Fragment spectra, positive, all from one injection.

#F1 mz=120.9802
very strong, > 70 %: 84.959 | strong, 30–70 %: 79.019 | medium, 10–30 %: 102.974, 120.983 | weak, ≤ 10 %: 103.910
Reads as inorganic or metal-containing ion. A better scan would help confirm this. Observed at 4.0 min.

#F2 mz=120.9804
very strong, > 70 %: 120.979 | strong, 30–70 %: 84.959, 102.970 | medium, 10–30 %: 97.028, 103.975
Reads as inorganic or metal-containing ion. Observed at 4.1 min.

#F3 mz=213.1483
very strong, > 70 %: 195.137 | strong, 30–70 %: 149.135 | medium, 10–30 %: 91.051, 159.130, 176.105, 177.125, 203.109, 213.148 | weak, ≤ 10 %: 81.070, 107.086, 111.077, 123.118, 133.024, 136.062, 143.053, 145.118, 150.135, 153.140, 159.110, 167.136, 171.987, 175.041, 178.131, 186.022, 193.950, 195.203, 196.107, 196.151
Neutral losses: H2O to 195.137. Peaks explained: 195.137 C12H19O2+, 123.118 C9H15+. Ion formula probably C12H21O3+. Observed at 4.2 min.

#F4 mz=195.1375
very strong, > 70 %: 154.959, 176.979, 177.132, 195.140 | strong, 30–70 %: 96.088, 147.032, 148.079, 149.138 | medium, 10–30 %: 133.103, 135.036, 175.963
Ion formula probably C12H19O2+. A better scan would help confirm this. Observed at 4.2 min.

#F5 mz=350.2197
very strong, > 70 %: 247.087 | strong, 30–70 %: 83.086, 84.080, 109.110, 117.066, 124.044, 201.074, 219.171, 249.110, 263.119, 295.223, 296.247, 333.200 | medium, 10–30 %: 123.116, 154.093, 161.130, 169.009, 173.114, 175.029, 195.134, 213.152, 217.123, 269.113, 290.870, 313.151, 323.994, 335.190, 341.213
Fragments with one fitting formula: 84.080 C5H10N+, 83.086 C6H11+. Commonly read as 84.080 (lysine or pipecolate immonium), though other structures fit. Observed at 4.2 min.

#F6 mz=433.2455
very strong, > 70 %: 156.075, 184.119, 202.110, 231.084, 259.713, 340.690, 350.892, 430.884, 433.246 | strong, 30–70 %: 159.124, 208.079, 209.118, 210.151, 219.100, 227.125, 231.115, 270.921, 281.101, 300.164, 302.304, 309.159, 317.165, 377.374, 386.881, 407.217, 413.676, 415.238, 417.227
Neutral losses: H2O to 415.238. Composition C21H37O9+; not identified further. A better scan would help confirm this. Some main peaks are unassigned, so the spectrum may be mixed. Observed at 4.3 min.

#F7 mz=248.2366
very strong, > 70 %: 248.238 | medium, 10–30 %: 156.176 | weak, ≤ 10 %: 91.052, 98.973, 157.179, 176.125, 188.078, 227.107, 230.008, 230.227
Composition C17H30N+; not identified further. A better scan would help confirm this. Observed at 4.4 min.

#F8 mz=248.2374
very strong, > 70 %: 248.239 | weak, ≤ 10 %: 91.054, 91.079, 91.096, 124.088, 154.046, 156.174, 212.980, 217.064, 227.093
Ion formula probably C17H30N+. Observed at 4.4 min.

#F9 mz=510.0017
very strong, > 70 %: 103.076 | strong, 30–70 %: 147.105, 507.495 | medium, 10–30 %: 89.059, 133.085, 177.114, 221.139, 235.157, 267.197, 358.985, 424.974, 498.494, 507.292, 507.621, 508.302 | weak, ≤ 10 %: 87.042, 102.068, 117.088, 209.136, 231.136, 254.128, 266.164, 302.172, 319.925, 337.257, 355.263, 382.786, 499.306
Fragments with one fitting formula: 89.059 C4H9O2+, 87.042 C4H7O2+. Observed at 4.5 min.

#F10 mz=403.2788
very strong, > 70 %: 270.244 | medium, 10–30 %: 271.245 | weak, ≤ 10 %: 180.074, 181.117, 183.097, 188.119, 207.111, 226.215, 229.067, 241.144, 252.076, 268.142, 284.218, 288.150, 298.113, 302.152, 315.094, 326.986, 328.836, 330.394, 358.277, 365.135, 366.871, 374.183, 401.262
Likely CCCCCCCCCCCC(=O)N(CCO)CCN(CC(=O)O)CC(=O)O or a close isomer (C20H38N2O6, [M+H]+). Likely class: Carboxylic acids and derivatives. A better scan would help confirm this. Observed at 4.5 min.
Chance of each structure for C20H38N2O6 [M+H]+: 0.70 CCCCCCCCCCCC(=O)N(CCO)CCN(CC(=O)O)CC(=O)O; 0.30 something else

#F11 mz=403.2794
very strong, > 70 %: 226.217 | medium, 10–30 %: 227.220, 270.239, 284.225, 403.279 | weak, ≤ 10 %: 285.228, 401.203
Ion formula probably C20H39N2O6+. Observed at 4.5 min.
Chance of each structure for C20H38N2O6 [M+H]+: 0.28 CCCCCCCCCCCC(=O)N(CCO)CCN(CC(=O)O)CC(=O)O; 0.10 CCCCCCCCCCCC(=O)NCCN(CCOCC(=O)O)CC(=O)O; 0.62 something else

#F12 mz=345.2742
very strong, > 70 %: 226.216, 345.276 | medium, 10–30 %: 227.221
Likely CCCCCCCCCCCC(=O)NCCN(CCO)CC(=O)O or a close isomer (C18H36N2O4, [M+H]+). Likely class: Carboxylic acids and derivatives. Observed at 4.6 min.
Chance of each structure for C18H36N2O4 [M+H]+: 0.70 CCCCCCCCCCCC(=O)NCCN(CCO)CC(=O)O; 0.30 something else

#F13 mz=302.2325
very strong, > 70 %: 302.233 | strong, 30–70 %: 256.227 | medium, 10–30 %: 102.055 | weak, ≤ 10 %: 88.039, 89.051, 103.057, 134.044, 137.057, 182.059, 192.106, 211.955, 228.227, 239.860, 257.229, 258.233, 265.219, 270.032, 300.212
Neutral losses: CH2O2 to 256.227. Ion C16H32NO4+, likely [M+H]+ of C16H31NO4; structure open. Likely class: Carboxylic acids and derivatives. A better scan would help confirm this. Observed at 4.6 min.
Chance of each structure for C16H31NO4 [M+H]+: 0.11 2-[carboxymethyl(dodecyl)amino]acetic acid, CCCCCCCCCCCCN(CC(=O)O)CC(=O)O; 0.04 2-(undecylamino)pentanedioic acid, CCCCCCCCCCCNC(CCC(=O)O)C(=O)O; 0.85 something else

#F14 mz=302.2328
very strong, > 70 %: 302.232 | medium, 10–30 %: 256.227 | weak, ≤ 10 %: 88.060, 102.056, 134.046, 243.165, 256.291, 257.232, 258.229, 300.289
Neutral losses: CH2O2 to 256.227. Ion C16H32NO4+, likely [M+H]+ of C16H31NO4; structure open. Likely class: Carboxylic acids and derivatives. A better scan would help confirm this. Observed at 4.7 min.
Chance of each structure for C16H31NO4 [M+H]+: 0.11 2-[carboxymethyl(dodecyl)amino]acetic acid, CCCCCCCCCCCCN(CC(=O)O)CC(=O)O; 0.04 2-(undecylamino)pentanedioic acid, CCCCCCCCCCCNC(CCC(=O)O)C(=O)O; 0.85 something else

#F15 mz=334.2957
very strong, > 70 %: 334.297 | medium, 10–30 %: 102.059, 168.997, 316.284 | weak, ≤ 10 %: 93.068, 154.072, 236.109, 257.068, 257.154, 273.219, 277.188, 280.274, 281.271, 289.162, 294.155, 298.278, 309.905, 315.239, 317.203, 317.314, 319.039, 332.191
Neutral losses: H2O to 316.284. Ion formula probably C18H40NO4+. A better scan would help confirm this. Observed at 4.8 min.

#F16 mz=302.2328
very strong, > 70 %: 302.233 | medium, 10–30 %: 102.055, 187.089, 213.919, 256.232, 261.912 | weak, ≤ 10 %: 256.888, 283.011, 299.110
Composition C16H32NO4+; not identified further. A better scan would help confirm this. Observed at 5.0 min.

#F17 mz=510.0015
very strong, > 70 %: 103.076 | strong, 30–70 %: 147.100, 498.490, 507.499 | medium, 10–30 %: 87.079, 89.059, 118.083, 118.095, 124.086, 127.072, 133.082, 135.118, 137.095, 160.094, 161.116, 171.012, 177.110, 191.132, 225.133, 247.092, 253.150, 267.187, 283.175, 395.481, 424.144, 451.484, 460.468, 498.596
Fragments with one fitting formula: 135.118 C10H15+, 89.059 C4H9O2+. Commonly read as 89.059 (polyethylene glycol unit), though other structures fit. Observed at 5.0 min.

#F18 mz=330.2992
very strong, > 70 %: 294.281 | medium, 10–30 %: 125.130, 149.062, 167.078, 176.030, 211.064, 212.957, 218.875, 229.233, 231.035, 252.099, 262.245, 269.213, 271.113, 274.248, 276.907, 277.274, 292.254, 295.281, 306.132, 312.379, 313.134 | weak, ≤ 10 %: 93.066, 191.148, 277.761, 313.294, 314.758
Neutral losses: 2 H2O to 294.281. Ion formula probably C19H40NO3+. A better scan would help confirm this. Some main peaks are unassigned, so the spectrum may be mixed. Observed at 5.0 min.

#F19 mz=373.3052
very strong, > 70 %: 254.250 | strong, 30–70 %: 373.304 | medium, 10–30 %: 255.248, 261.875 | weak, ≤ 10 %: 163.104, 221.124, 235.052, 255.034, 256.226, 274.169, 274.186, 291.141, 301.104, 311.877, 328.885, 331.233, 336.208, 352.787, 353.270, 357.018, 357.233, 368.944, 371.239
Assigned ions: 256.226 C15H30NO2+, 254.250 C16H32NO+. Ion formula probably C20H41N2O4+. Observed at 5.2 min.
Chance of each structure for C20H40N2O4 [M+H]+: 0.38 CCCCCCCCCCCCCC(=O)NCCN(CCO)CC(=O)O; 0.62 something else

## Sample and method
Species: Homo sapiens
Acquired on: maXis
Run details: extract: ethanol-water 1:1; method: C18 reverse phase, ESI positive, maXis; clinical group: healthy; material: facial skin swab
Title: Shiseido skin samples
